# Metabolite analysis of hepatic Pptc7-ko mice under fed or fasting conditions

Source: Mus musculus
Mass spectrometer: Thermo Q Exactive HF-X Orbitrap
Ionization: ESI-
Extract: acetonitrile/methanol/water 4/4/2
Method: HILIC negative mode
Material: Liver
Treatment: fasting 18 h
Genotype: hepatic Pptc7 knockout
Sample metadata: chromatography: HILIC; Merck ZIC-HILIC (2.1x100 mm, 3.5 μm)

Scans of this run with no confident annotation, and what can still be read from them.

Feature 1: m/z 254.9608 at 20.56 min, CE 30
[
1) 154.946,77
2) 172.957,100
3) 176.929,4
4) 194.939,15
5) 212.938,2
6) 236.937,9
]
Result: Reads as inorganic or metal-containing ion. (p = 0.80) The spectrum may be mixed.

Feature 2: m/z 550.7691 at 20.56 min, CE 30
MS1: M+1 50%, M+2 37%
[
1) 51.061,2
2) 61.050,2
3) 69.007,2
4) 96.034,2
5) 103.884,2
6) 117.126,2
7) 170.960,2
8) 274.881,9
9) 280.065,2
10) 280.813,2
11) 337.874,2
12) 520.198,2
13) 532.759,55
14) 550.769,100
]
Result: Reads as inorganic or metal-containing ion. (p = 0.65)

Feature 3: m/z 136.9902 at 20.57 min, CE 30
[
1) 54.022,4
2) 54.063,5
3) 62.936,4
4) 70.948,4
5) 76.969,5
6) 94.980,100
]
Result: Reads as inorganic or metal-containing ion. A better scan would help confirm this. (p = 0.74)
